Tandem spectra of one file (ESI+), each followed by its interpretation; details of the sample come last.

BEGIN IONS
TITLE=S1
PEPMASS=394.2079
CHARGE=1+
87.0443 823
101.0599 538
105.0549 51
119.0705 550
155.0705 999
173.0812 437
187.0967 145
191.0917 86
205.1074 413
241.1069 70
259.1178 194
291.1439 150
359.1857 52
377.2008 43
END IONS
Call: By mass alone: 155.0705 C8H11O3+, 119.0705 C5H11O3+, 105.0549 C4H9O3+, 101.0599 C5H9O2+, 87.0443 C4H7O2+. Retention time: 7.5 min.

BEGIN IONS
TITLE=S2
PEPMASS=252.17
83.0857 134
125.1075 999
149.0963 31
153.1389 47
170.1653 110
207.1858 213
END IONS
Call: By mass alone: 170.1653 C9H20N3+, 125.1075 C7H13N2+, 83.0857 C6H11+. Retention time: 7.5 min.

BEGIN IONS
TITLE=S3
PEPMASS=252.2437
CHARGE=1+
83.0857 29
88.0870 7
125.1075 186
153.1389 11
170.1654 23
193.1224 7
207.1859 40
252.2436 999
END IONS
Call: By mass alone: 153.1389 C9H17N2+, 125.1075 C7H13N2+, 83.0857 C6H11+. Retention time: 7.5 min.

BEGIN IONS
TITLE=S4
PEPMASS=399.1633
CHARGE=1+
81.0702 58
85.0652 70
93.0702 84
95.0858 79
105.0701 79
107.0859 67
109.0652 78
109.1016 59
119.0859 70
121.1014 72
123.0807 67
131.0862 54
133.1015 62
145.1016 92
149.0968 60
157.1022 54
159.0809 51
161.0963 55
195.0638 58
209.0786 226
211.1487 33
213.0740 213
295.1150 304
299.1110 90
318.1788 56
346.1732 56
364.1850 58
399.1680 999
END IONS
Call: By mass alone: 149.0968 C10H13O+, 145.1016 C11H13+, 133.1015 C10H13+, 131.0862 C10H11+, 123.0807 C8H11O+, 121.1014 C9H13+, 119.0859 C9H11+, 109.1016 C8H13+, 109.0652 C7H9O+, 107.0859 C8H11+, 105.0701 C8H9+, 95.0858 C7H11+, 93.0702 C7H9+, 85.0652 C5H9O+, 81.0702 C6H9+. Retention time: 7.5 min.

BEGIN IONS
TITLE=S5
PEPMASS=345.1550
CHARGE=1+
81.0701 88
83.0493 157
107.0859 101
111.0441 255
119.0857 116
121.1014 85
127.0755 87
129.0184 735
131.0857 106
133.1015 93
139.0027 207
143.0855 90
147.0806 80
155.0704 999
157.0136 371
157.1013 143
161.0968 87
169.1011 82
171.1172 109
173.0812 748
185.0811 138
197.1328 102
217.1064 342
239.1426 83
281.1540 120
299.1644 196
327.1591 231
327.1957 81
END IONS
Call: The ion at 173.0812 would be the monomer if this is a proton-bound dimer. By mass alone: 157.0136 C6H5O5+, 155.0704 C8H11O3+, 143.0855 C11H11+, 133.1015 C10H13+, 131.0857 C10H11+, 127.0755 C7H11O2+, 121.1014 C9H13+, 119.0857 C9H11+, 111.0441 C6H7O2+, 107.0859 C8H11+, 83.0493 C5H7O+, 81.0701 C6H9+. Retention time: 7.5 min.

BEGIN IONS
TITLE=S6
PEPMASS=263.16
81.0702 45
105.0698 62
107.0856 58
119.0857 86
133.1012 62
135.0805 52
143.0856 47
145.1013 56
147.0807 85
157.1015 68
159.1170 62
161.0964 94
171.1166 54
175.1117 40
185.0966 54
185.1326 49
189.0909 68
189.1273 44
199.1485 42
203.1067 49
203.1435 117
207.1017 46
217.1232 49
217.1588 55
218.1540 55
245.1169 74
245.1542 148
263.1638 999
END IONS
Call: By mass alone: 107.0856 C8H11+, 81.0702 C6H9+. Retention time: 7.6 min.

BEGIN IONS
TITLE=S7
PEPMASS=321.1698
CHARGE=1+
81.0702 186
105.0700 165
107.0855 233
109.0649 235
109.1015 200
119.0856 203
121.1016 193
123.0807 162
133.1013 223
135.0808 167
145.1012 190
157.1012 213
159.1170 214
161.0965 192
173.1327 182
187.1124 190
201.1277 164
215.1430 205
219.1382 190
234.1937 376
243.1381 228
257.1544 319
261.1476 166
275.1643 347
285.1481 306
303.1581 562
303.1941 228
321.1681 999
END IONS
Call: By mass alone: 173.1327 C13H17+, 159.1170 C12H15+, 157.1012 C12H13+, 145.1012 C11H13+, 135.0808 C9H11O+, 133.1013 C10H13+, 123.0807 C8H11O+, 121.1016 C9H13+, 119.0856 C9H11+, 109.1015 C8H13+, 109.0649 C7H9O+, 107.0855 C8H11+, 105.0700 C8H9+, 81.0702 C6H9+. Retention time: 7.6 min.

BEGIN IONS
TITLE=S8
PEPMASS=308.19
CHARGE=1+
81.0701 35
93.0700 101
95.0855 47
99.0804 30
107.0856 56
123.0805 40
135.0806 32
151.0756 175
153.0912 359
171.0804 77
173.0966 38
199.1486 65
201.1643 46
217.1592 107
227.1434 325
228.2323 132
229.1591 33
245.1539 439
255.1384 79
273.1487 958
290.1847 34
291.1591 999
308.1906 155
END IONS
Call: By mass alone: 107.0856 C8H11+, 93.0700 C7H9+. Retention time: 7.6 min.

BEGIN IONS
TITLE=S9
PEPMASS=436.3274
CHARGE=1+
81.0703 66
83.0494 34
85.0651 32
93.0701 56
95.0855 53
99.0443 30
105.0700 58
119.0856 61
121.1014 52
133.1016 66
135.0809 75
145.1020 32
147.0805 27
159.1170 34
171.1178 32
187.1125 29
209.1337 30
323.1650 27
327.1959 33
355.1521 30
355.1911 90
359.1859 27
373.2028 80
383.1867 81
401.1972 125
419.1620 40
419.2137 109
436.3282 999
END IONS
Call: By mass alone: 159.1170 C12H15+, 145.1020 C11H13+, 135.0809 C9H11O+, 133.1016 C10H13+, 121.1014 C9H13+, 119.0856 C9H11+, 105.0700 C8H9+, 99.0443 C5H7O2+, 95.0855 C7H11+, 93.0701 C7H9+, 85.0651 C5H9O+, 83.0494 C5H7O+, 81.0703 C6H9+. Retention time: 7.6 min.

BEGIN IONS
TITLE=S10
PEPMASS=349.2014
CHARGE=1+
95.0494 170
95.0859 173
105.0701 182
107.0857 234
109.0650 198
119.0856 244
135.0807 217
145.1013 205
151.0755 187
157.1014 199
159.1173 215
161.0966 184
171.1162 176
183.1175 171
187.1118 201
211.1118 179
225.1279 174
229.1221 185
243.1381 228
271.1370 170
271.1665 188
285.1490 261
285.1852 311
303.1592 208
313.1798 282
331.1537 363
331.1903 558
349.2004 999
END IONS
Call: By mass alone: 171.1162 C13H15+, 159.1173 C12H15+, 157.1014 C12H13+, 145.1013 C11H13+, 135.0807 C9H11O+, 119.0856 C9H11+, 109.0650 C7H9O+, 107.0857 C8H11+, 105.0701 C8H9+, 95.0859 C7H11+, 95.0494 C6H7O+. Retention time: 7.6 min.

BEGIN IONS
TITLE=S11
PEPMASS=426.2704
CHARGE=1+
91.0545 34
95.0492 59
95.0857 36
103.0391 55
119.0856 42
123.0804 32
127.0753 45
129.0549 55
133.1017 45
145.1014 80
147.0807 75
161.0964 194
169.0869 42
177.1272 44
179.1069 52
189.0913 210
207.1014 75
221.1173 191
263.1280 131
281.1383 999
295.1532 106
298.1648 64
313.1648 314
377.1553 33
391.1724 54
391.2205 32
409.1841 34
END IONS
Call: By mass alone: 145.1014 C11H13+, 129.0549 C6H9O3+, 103.0391 C4H7O3+, 95.0492 C6H7O+. Retention time: 7.6 min.

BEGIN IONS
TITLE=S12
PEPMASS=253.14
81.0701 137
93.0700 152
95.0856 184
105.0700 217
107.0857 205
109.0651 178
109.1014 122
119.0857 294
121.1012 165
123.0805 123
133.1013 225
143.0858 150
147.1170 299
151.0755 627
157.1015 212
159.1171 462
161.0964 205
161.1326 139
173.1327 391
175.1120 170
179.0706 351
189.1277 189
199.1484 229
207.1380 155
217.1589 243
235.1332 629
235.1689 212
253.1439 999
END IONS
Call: By mass alone: 109.1014 C8H13+, 95.0856 C7H11+, 81.0701 C6H9+. Retention time: 7.6 min.

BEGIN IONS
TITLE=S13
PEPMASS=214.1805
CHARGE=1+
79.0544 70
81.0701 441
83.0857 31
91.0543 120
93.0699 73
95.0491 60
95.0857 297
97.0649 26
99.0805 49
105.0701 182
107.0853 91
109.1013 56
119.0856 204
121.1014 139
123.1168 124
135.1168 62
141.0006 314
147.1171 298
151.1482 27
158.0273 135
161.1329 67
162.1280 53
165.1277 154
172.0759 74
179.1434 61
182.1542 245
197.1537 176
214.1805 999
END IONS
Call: By mass alone: 151.1482 C11H19+, 123.1168 C9H15+, 109.1013 C8H13+, 99.0805 C6H11O+, 97.0649 C6H9O+, 95.0857 C7H11+, 83.0857 C6H11+, 81.0701 C6H9+. Retention time: 7.7 min.

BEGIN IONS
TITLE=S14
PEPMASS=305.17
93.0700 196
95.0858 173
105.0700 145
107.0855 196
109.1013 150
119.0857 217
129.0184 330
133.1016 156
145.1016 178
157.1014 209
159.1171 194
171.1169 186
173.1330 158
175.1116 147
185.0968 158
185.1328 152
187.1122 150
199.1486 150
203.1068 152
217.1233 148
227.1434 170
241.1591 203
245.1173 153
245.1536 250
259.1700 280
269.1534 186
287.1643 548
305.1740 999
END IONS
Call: By mass alone: 173.1330 C13H17+, 171.1169 C13H15+, 159.1171 C12H15+, 157.1014 C12H13+, 145.1016 C11H13+, 133.1016 C10H13+, 119.0857 C9H11+, 109.1013 C8H13+, 107.0855 C8H11+, 105.0700 C8H9+, 95.0858 C7H11+, 93.0700 C7H9+. Retention time: 7.7 min.

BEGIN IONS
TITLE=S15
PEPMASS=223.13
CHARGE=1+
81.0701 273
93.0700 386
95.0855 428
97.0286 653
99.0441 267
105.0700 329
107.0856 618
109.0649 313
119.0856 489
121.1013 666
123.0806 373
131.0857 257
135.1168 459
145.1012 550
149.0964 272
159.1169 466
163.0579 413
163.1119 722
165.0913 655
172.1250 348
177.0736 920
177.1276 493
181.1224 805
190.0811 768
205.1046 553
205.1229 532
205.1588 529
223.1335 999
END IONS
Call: By mass alone: 149.0964 C10H13O+, 99.0441 C5H7O2+, 95.0855 C7H11+, 81.0701 C6H9+. Retention time: 7.7 min.

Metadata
Source given for the study: environmental samples
MS platform: Q Exactive
Sample: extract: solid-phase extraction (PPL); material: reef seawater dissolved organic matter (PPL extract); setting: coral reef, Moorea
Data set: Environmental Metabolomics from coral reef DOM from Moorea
